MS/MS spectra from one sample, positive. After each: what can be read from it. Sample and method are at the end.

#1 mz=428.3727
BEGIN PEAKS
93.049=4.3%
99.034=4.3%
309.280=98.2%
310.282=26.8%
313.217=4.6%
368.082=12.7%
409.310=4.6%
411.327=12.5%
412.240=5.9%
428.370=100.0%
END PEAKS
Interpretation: Tentative composition C25H50NO4+. A better scan would help confirm this. RT 1279 s.

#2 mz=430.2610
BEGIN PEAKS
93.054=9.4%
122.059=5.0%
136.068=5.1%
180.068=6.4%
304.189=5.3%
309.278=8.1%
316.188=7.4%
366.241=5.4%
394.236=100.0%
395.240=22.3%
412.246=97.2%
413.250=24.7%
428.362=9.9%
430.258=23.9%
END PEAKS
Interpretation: Mass differences fit H2O to 412.246, 2 H2O to 394.236. Small ions: 93.054 C3H9O3+. No confident formula. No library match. RT 1284 s.

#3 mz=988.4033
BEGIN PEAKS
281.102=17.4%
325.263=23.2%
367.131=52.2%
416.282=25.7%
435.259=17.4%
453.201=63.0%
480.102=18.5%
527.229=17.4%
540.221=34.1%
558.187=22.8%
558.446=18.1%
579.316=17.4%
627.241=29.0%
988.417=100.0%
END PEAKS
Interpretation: Tentative composition C44H68NaO23+. What was isolated is the M+1 isotope of that ion. RT 1265 s.

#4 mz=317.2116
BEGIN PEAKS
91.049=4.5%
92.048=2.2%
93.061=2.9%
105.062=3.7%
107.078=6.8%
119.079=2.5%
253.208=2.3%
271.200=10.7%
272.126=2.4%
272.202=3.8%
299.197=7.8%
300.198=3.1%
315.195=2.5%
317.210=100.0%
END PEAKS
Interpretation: Tentative composition C20H29O3+. A better scan would help confirm this. RT 1286 s.

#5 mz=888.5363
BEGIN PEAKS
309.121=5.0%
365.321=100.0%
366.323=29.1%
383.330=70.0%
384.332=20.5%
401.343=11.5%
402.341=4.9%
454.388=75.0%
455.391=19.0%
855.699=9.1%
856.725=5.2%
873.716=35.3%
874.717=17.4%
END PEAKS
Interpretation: Assigned ions: 454.388 C27H52NO4+, 365.321 C27H41+. Tentative composition C45H78NO16+. RT 1270 s.

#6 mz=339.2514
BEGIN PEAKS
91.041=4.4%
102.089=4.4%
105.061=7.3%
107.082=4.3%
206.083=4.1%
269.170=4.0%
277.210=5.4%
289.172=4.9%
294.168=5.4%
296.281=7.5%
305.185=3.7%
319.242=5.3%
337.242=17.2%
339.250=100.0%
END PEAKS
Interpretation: Mass differences fit HF to 319.242. No confident formula. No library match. RT 1279 s.

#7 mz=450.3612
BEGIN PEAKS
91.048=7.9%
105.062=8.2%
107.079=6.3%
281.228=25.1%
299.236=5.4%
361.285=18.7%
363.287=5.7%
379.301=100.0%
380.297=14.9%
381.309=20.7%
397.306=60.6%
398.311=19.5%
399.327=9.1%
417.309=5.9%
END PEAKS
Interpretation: Fragment formulas: 397.306 C27H41O2+, 379.301 C27H39O+. Tentative composition C27H48NO4+. RT 1282 s.

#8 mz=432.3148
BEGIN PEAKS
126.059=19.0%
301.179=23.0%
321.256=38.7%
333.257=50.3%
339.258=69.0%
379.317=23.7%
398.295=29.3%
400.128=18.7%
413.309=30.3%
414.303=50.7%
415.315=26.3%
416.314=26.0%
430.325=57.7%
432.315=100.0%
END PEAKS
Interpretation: Mass differences fit H2O to 414.303. No confident formula. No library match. RT 1277 s.

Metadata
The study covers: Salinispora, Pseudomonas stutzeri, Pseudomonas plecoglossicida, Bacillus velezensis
MS platform: micrOTOF-Q II
Preparation in this study: Cultivation in A1 liquid medium, ethyl acetate extraction, LC-MS on micrOTOF-Q II.
Material: culture extract
Extract: ethyl acetate
Medium: A1 liquid medium
Study: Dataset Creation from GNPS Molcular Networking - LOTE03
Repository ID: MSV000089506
